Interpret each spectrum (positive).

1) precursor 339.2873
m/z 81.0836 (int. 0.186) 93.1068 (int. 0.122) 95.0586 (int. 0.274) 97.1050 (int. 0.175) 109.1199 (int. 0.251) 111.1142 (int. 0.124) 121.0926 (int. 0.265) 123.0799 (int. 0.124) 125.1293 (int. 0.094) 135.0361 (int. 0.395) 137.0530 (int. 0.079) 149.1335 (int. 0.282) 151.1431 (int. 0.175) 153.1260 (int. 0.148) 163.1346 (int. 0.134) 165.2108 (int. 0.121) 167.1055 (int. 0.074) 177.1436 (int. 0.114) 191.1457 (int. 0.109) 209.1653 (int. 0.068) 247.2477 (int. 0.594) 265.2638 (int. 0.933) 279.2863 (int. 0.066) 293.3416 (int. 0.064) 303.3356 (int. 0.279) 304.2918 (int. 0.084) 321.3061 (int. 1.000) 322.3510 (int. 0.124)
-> Ion formula C21H39O3+; adduct and structure open. A better scan would help confirm this. Some main peaks are unassigned, so the spectrum may be mixed. It comes off at 2573 s.

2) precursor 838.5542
m/z 437.3030 (int. 0.162) 509.3306 (int. 0.131) 602.5287 (int. 0.060)[C42H68NO+] 620.4149 (int. 0.143) 653.5668 (int. 1.000)[C40H77O6+] 679.4816 (int. 0.043)[C43H68O4P+] 753.3855 (int. 0.044) 754.1537 (int. 0.043) 756.6732 (int. 0.045) 778.7414 (int. 0.071) 779.8049 (int. 0.121) 780.4908 (int. 0.066) 782.6011 (int. 0.055) 802.5314 (int. 0.083) 803.7379 (int. 0.041) 820.6586 (int. 0.160)
-> Best ion formula, uncertain: C46H81NO10P+. A better scan would help confirm this. Confidence 0.77. It comes off at 2569 s.

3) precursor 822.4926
m/z 164.0062 (int. 0.230) 184.0731 (int. 0.062) 219.1739 (int. 0.409)[C15H23O+] 220.1774 (int. 0.173) 241.1557 (int. 0.101) 245.1509 (int. 0.075) 270.1822 (int. 0.067) 282.1456 (int. 0.094) 283.1494 (int. 0.055) 325.1512 (int. 0.169)[C16H23NO6+•] 326.1549 (int. 0.079) 368.1571 (int. 0.675) 369.1603 (int. 0.372) 370.1728 (int. 0.075) 382.1727 (int. 0.112) 383.1760 (int. 0.092) 386.1674 (int. 0.432) 387.1708 (int. 0.240) 586.3229 (int. 0.512)[C29H48NO11+] 587.3268 (int. 1.000)[C29H49NO11+•] 589.3427 (int. 0.055) 601.3463 (int. 0.051) 602.3505 (int. 0.161)[C30H52NO11+] 604.3342 (int. 0.201) 605.3368 (int. 0.383)[C29H51NO12+•] 766.4337 (int. 0.145)[C40H64NO13+ loss of C4H8] 767.4409 (int. 0.263)[C40H65NO13+•] 822.5001 (int. 0.193)[C44H72NO13+ precursor]
-> Best ion formula, uncertain: C44H72NO13+. A better scan would help confirm this. Confidence 0.62. It comes off at 2579 s.

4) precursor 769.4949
m/z 311.3311 (int. 0.054)[C21H43O+] 339.3804 (int. 0.053) 431.2115 (int. 0.783) 433.1915 (int. 0.061) 457.1946 (int. 0.124)[C20H35NaO8P+] 459.2503 (int. 1.000)[C23H40O7P+] 751.5423 (int. 0.116)
-> Best ion formula, uncertain: C40H75NaO10P+. It comes off at 2540 s.

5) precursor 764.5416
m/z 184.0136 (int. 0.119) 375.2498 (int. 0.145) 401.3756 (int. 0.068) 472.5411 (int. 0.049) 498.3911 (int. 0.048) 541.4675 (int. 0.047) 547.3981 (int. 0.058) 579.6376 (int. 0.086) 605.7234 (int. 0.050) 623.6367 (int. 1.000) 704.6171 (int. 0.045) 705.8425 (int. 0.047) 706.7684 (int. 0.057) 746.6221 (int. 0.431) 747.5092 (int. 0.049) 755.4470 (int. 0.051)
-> Best ion formula, uncertain: C40H79NO10P+. A better scan would help confirm this. Some main peaks are unassigned, so the spectrum may be mixed. It comes off at 2592 s.

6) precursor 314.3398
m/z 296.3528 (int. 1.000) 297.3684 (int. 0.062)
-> Best ion formula, uncertain: C20H44NO+. A better scan would help confirm this. It comes off at 2560 s.

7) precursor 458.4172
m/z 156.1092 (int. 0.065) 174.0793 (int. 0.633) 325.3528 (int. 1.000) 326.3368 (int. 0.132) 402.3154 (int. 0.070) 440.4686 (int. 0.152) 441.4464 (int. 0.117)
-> Ion formula C27H56NO4+; adduct and structure open. A better scan would help confirm this. It comes off at 2528 s.

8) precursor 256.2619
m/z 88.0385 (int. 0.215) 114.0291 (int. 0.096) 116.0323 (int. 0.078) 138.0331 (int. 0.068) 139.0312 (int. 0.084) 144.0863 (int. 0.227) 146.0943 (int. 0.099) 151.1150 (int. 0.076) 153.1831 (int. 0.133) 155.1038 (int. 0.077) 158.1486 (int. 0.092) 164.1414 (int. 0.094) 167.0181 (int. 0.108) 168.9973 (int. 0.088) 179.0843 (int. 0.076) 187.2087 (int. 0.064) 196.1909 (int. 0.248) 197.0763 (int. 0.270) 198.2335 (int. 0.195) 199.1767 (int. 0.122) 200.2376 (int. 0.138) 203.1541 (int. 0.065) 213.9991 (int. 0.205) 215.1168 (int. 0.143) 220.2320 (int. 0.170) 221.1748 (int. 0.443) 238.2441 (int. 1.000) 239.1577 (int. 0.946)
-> Best ion formula, uncertain: C16H34NO+. Some main peaks are unassigned, so the spectrum may be mixed. It comes off at 2545 s.

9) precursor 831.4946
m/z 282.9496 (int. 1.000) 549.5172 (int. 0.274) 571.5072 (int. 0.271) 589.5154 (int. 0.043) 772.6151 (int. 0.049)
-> Ion formula C41H77NaO13P+; adduct and structure open. A better scan would help confirm this. It comes off at 2583 s.

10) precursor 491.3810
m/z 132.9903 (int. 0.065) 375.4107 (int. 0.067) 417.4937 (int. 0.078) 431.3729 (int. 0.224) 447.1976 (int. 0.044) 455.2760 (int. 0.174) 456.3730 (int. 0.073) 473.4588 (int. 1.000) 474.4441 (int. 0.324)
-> Best ion formula, uncertain: C29H51N2O4+. A better scan would help confirm this. It comes off at 2525 s.

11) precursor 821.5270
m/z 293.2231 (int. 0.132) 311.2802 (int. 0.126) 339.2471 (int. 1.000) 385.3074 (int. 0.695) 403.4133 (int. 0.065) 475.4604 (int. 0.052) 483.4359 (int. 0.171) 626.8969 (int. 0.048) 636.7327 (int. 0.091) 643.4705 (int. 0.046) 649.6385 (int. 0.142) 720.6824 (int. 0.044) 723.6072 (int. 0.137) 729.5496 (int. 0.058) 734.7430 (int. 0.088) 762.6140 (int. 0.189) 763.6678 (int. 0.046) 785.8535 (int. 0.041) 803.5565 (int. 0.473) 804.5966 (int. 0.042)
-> Best ion formula, uncertain: C46H78O10P+. It comes off at 2538 s.

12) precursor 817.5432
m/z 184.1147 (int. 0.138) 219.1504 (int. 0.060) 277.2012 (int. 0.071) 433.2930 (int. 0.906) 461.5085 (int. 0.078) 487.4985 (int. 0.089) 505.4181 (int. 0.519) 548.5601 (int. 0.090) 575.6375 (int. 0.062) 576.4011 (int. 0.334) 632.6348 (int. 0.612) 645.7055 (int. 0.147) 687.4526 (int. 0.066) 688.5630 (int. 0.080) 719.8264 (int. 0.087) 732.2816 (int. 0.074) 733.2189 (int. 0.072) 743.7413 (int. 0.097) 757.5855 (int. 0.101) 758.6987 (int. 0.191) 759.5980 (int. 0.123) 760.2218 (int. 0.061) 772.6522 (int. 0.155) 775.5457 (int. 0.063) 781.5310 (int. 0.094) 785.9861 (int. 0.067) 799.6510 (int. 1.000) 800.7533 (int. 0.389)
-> Best ion formula, uncertain: C46H78N2O8P+. A better scan would help confirm this. Some main peaks are unassigned, so the spectrum may be mixed. It comes off at 2570 s.

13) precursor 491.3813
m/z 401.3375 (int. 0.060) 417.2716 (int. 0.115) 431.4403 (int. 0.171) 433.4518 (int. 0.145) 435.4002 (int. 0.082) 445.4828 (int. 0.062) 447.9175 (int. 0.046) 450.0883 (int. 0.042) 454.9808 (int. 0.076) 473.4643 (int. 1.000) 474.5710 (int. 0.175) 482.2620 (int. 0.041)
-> Best ion formula, uncertain: C29H51N2O4+. A better scan would help confirm this. It comes off at 2586 s.

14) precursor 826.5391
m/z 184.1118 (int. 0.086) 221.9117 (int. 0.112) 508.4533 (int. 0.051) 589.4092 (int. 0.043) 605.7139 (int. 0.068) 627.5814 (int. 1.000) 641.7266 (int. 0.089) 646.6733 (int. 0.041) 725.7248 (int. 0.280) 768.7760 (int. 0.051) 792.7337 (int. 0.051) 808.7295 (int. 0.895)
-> Best ion formula, uncertain: C41H81NO13P+. This ion alone may not settle the call. It comes off at 2574 s.

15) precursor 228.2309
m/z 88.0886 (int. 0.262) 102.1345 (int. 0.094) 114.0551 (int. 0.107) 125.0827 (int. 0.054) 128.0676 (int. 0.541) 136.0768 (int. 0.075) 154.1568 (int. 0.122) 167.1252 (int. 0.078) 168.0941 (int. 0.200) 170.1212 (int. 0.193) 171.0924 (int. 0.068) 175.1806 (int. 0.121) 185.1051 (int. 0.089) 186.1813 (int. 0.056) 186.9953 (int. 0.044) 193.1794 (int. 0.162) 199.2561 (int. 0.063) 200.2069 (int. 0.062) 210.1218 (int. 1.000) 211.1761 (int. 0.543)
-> Best ion formula, uncertain: C14H30NO+. A better scan would help confirm this. Some main peaks are unassigned, so the spectrum may be mixed. It comes off at 2546 s.

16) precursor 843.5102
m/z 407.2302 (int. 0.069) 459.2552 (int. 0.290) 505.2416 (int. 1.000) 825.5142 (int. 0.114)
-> Best ion formula, uncertain: C46H77NaO10P+. A better scan would help confirm this. It comes off at 2588 s.

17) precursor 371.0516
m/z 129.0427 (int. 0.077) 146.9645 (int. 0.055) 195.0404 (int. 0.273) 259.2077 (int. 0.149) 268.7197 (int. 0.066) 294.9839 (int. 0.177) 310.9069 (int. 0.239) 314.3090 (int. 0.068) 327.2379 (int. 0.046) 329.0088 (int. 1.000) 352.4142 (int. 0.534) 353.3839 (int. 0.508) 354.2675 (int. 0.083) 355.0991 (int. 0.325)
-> Likely metal adduct ion. A better scan would help confirm this. Confidence 0.76. It comes off at 2557 s.

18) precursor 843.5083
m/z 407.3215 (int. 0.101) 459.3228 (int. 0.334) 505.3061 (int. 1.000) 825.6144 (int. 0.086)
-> Best ion formula, uncertain: C46H77NaO10P+. It comes off at 2527 s.

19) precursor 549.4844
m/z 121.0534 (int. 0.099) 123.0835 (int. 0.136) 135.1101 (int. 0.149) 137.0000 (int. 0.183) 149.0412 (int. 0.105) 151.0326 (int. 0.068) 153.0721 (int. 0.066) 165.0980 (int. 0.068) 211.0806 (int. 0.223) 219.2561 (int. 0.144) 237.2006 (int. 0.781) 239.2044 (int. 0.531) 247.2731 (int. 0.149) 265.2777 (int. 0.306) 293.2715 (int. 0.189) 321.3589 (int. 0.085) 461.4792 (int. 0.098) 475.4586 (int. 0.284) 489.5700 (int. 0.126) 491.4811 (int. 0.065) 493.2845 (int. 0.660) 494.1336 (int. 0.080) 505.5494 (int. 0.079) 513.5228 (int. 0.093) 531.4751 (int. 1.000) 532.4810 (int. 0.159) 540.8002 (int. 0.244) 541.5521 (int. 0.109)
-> Best ion formula, uncertain: C35H65O4+. It comes off at 2566 s.

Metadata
Organism or sample type: Homo sapiens
MS platform: LTQ Orbitrap Velos
Time: 7 hours
Material: Calu-3 2B4 cells
Method: lipidomics, positive mode
Treatment: MERS-CoV delta16 mutant infection
Project: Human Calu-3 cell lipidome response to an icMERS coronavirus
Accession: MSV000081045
